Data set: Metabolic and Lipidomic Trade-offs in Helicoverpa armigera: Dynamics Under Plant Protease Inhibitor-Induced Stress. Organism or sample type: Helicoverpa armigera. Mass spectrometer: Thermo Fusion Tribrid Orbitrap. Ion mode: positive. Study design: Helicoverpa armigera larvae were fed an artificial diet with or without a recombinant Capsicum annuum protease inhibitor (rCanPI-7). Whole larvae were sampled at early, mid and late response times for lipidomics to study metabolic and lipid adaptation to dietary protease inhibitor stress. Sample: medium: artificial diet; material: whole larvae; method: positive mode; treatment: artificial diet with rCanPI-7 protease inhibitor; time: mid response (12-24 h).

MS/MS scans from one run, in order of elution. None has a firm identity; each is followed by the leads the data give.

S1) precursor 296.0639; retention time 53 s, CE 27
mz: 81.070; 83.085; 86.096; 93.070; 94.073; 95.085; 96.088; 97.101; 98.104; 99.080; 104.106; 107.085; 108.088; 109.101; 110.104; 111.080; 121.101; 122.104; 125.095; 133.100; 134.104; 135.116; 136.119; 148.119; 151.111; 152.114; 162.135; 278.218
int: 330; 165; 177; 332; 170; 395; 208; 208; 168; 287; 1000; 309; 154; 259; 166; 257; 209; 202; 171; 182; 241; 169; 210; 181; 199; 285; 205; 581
label: C6H9+; C6H11+; C5H12N+; C7H9+; -; C7H11+; -; C7H13+; -; C6H11O+; C5H14NO+ choline; C8H11+; -; C8H13+; -; C7H11O+; -; -; C8H13O+; -; -; -; -; -; -; -; -; -
ID: Likely Glycero-3-phosphocholine, C[N+](C)(C)CCOP(=O)([O-])OCC(O)CO (C8H20NO6P, [M+K]+). This scan alone may not settle the call. Confidence 0.87. The spectrum may be mixed.
Structure candidates for C8H20NO6P [M+K]+, most likely first: Glycero-3-phosphocholine, C[N+](C)(C)CCOP(=O)([O-])OCC(O)CO, p=0.87; other, p=0.13

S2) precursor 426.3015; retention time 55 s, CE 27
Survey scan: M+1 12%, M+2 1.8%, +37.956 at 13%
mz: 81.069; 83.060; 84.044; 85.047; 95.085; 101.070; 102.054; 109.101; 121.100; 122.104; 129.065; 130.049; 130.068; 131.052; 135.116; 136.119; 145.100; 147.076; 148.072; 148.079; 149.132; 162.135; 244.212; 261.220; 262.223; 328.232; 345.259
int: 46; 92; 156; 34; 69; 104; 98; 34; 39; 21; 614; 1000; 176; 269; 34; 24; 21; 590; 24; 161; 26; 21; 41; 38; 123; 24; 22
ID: Likely formula C23H40N2O5 ([M+H]+, ion C23H41N2O5+). Likely class: Carboxylic acids and derivatives. The selected precursor is its M+1 isotope peak. Confidence 0.75.

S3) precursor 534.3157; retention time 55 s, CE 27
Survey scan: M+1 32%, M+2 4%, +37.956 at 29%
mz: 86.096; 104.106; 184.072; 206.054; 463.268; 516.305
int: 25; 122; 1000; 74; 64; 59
label: -; C5H14NO+; C5H15NO4P+; -; -; C26H47NO7P+
ID: Likely the lipid PC 18:2 (C26H48NO8P, [M+H]+). Confidence 0.85.

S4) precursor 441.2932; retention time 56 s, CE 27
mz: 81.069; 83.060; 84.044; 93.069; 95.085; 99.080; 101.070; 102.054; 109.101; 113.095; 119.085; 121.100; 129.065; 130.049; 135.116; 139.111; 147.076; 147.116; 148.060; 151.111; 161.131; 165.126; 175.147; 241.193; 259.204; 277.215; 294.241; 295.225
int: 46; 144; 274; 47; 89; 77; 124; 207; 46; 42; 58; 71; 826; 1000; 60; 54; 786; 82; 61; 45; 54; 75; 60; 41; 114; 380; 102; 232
label: C6H9+; C4H7N2+; C4H6NO+; C7H9+; C7H11+; C6H11O+; C4H9N2O+; C4H8NO2+; C8H13+; C7H13O+; C9H11+; C9H13+; C5H9N2O2+; C5H8NO3+; C10H15+; C9H15O+; C5H11N2O3+; C11H15+; C5H10NO4+; C10H15O+; C12H17+; C11H17O+; C13H19+; C18H25+; C18H27O+; C18H29O2+; C18H32NO2+; -
ID: Likely formula C23H40N2O6 ([M+H]+, ion C23H41N2O6+). Likely class: Carboxylic acids and derivatives. This scan alone may not settle the call. Confidence 0.84. The spectrum may be mixed.

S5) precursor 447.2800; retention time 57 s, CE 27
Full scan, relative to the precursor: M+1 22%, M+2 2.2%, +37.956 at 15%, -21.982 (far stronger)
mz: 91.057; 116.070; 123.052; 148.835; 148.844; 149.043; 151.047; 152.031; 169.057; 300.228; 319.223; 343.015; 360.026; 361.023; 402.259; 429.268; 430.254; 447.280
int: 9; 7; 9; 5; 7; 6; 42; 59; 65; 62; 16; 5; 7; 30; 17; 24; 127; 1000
label: -; C5H10NO2+; C4H8N2NaO+; -; -; C5H9O5+; C5H8N2NaO2+; C5H7NNaO3+; C5H10N2NaO3+; -; -; -; -; -; C22H37NNaO4+; C23H38N2NaO4+; C23H37NNaO5+; precursor
ID: Likely formula C23H40N2O5 ([M+Na]+, ion C23H40N2NaO5+). This ion alone may not settle the call. Confidence 0.77.

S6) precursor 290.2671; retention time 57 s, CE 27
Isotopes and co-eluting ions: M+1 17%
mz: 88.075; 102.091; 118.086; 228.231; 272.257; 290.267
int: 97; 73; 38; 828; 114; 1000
label: C4H10NO+; C5H12NO+; C5H12NO2+; C14H30NO+; C16H34NO2+; precursor
ID: Likely formula C16H35NO3 ([M+H]+, ion C16H36NO3+). Confidence 0.81.
Structure candidates for C16H35NO3 [M+H]+, most likely first: N,N-bis(2-hydroxyethyl)dodecan-1-amine oxide, CCCCCCCCCCCC[N+]([O-])(CCO)CCO, p=0.23; 2-[decyl-[2-(2-hydroxyethoxy)ethyl]amino]ethanol, CCCCCCCCCCN(CCO)CCOCCO, p=0.21; 1-[bis(2-hydroxyethyl)amino]dodecan-2-ol, CCCCCCCCCCC(O)CN(CCO)CCO, p=0.05; other, p=0.51

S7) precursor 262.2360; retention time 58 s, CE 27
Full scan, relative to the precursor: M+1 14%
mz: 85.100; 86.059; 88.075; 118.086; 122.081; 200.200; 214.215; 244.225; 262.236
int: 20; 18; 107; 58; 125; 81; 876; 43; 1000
label: -; -; C4H10NO+; C5H12NO2+; C4H12NO3+; C12H26NO+; C13H28NO+; C14H30NO2+; precursor
ID: Likely formula C14H31NO3 ([M+H]+, ion C14H32NO3+). Confidence 0.81.
Structure candidates for C14H31NO3 [M+H]+, most likely first: N,N-bis(2-hydroxyethyl)decan-1-amine oxide, CCCCCCCCCC[N+]([O-])(CCO)CCO, p=0.35; other, p=0.65

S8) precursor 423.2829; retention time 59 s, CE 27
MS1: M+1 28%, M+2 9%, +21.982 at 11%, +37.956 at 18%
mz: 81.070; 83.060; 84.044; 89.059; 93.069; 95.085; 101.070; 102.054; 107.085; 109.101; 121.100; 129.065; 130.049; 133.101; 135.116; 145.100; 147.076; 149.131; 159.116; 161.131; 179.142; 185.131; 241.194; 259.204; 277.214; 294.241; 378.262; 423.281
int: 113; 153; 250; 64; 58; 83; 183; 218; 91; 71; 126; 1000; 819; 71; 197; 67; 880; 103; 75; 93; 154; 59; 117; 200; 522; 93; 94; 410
label: C6H9+; C4H7N2+; C4H6NO+; -; C7H9+; C7H11+; C4H9N2O+; C4H8NO2+; C8H11+; C8H13+; C9H13+; -; C5H8NO3+; C10H13+; C10H15+; C11H13+; -; C11H17+; C12H15+; C12H17+; C12H19O+; -; -; -; -; -; C20H37NNaO4+; precursor
ID: Likely formula C21H40N2O5 ([M+Na]+, ion C21H40N2NaO5+). This ion alone may not settle the call. Confidence 0.71.

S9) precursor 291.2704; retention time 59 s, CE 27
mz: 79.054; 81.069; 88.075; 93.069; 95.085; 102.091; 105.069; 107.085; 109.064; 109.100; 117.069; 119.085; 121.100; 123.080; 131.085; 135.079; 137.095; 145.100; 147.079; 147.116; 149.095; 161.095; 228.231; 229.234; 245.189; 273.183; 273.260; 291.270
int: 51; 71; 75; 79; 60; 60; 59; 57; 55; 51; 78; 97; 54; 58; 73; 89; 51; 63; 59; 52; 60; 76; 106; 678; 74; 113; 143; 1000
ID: Ion formula probably C16H36NO3+. The selected precursor is its M+1 isotope peak. The spectrum may be mixed.

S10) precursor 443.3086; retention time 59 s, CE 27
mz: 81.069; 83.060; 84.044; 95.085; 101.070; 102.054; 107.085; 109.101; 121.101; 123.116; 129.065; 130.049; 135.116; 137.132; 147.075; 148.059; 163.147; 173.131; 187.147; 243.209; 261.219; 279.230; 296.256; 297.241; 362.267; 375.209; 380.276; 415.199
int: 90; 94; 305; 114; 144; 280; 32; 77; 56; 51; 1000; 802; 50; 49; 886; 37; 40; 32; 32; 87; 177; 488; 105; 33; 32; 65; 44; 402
label: C6H9+; C4H7N2+; C4H6NO+; C7H11+; C4H9N2O+; C4H8NO2+; -; C8H13+; C9H13+; C9H15+; C5H9N2O2+; C5H8NO3+; C10H15+; C10H17+; C5H11N2O3+; -; C12H19+; -; -; C18H27+; C18H29O+; C18H31O2+; C18H34NO2+; -; -; -; C22H38NO4+; -
ID: Ion formula probably C23H43N2O6+. This ion alone may not settle the call. Confidence 0.83. The spectrum may be mixed.

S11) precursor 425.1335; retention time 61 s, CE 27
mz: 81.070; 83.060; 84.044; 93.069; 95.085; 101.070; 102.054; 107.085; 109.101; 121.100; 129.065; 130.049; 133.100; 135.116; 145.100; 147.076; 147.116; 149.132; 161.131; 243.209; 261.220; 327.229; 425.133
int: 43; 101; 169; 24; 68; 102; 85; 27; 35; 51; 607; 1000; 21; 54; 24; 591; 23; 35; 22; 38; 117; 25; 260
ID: Ion formula probably C22H26KO6+. This ion alone may not settle the call. Some main peaks are unassigned, so the spectrum may be mixed. The spectrum may be mixed.

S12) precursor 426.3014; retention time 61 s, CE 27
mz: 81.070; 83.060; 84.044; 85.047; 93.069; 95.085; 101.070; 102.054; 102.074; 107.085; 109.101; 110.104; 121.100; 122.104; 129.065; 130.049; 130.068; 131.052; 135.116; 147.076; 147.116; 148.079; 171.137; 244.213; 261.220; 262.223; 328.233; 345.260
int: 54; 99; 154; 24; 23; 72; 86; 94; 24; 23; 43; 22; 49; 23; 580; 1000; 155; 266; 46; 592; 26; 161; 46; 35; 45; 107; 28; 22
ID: Likely formula C23H40N2O5 ([M+H]+, ion C23H41N2O5+). The selected precursor is its M+1 isotope peak. Confidence 0.76. The spectrum may be mixed.

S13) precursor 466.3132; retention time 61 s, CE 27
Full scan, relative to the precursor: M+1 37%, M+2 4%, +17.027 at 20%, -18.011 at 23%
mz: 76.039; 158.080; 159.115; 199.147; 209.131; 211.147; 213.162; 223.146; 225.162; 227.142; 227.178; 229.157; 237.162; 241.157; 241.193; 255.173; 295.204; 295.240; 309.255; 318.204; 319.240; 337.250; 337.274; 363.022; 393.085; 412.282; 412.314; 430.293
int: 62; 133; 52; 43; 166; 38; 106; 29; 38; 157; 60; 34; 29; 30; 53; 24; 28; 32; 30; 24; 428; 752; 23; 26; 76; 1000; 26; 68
label: C2H6NO2+; C7H12NO3+; C12H15+; C15H19+; C16H17+; -; C16H21+; -; -; C16H19O+; C17H23+; -; -; -; C18H25+; -; -; -; -; -; C24H31+; C24H33O+; -; -; -; C26H38NO3+; -; C26H40NO4+
ID: Likely glycocholic acid, CC(CCC(=O)NCC(=O)O)C1CCC2C3C(O)CC4CC(O)CCC4(C)C3CC(O)C12C (C26H43NO6, [M+H]+). Confidence 0.72.
Structure candidates for C26H43NO6 [M+H]+, most likely first: glycocholic acid, CC(CCC(=O)NCC(=O)O)C1CCC2C3C(O)CC4CC(O)CCC4(C)C3CC(O)C12C, p=0.72; CC(CCC(=O)NCC(=O)O)C1CCC2C3(O)CCC4CC(O)CCC4(C)C3CC(O)C12C, p=0.06; other, p=0.22

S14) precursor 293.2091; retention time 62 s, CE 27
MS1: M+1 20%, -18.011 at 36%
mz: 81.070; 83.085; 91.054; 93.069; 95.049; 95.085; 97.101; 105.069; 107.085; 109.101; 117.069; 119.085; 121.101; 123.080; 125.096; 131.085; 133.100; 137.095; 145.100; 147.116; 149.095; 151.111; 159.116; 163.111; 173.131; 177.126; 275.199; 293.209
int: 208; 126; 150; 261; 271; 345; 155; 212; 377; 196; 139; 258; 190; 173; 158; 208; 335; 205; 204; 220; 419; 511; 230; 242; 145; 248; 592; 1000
label: C6H9+; C6H11+; C7H7+; C7H9+; C6H7O+; C7H11+; C7H13+; C8H9+; C8H11+; C8H13+; C9H9+; C9H11+; C9H13+; C8H11O+; C8H13O+; C10H11+; C10H13+; C9H13O+; C11H13+; C11H15+; C10H13O+; C10H15O+; C12H15+; C11H15O+; C13H17+; C12H17O+; C18H27O2+; precursor
ID: A weak lead: FA 18:4;O, C18H28O3, [M+H]+. Confidence 0.59.

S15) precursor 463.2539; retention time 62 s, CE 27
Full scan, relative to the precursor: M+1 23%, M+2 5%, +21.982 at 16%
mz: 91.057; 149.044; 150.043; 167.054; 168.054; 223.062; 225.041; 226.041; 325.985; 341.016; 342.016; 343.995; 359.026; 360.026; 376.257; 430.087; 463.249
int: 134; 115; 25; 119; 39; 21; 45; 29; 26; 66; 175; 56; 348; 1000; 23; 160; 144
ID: Ion formula probably C23H40KN2O5+. This ion alone may not settle the call. Some main peaks are unassigned, so the spectrum may be mixed.

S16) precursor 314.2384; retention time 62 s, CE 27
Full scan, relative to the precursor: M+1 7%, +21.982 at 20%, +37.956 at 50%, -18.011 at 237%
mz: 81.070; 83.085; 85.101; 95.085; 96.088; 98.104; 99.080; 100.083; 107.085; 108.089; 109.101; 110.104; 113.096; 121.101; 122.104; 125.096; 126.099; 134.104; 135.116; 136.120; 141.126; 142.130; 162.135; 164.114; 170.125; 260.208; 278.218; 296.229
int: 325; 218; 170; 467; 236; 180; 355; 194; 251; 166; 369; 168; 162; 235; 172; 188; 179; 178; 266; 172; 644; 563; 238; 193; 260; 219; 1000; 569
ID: Ion formula probably C18H33O4+. The selected precursor is its M+1 isotope peak.

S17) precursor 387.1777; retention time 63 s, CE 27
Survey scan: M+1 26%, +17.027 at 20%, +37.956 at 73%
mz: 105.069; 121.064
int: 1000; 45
label: C8H9+; C8H9O+
ID: Tentatively Cc1ccc(C2OC3COC(c4ccc(C)cc4)OC3C(C(O)CO)O2)cc1 (C22H26O6, [M+H]+). Confidence 0.66.
Structure candidates for C22H26O6 [M+H]+, most likely first: Cc1ccc(C2OC3COC(c4ccc(C)cc4)OC3C(C(O)CO)O2)cc1, p=0.66; Cc1ccccc1C1OC2COC(c3ccccc3C)OC2C(C(O)CO)O1, p=0.03; other, p=0.31

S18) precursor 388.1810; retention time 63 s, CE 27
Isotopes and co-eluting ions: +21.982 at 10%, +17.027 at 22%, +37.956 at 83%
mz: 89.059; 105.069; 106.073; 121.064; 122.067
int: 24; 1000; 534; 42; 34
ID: Tentatively Cc1ccc(C2OC3COC(c4ccc(C)cc4)OC3C(C(O)CO)O2)cc1 (C22H26O6, [M+H]+). The selected precursor is its M+1 isotope peak. Confidence 0.51.

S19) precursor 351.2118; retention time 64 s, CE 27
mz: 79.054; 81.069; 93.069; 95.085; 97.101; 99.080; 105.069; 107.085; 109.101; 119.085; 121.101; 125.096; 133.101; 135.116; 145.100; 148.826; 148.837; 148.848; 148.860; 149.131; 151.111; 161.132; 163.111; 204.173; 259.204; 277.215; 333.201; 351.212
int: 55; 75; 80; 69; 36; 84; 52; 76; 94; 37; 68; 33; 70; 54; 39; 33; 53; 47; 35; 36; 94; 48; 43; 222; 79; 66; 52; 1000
label: C6H7+; C6H9+; C7H9+; C7H11+; C7H13+; C6H11O+; C8H9+; C8H11+; C8H13+; C9H11+; C9H13+; C8H13O+; C10H13+; C10H15+; C11H13+; -; -; -; -; -; C10H15O+; C12H17+; C11H15O+; -; -; -; C18H30NaO4+; precursor
ID: Ion formula probably C18H32NaO5+. This ion alone may not settle the call. Confidence 0.63. The spectrum may be mixed.
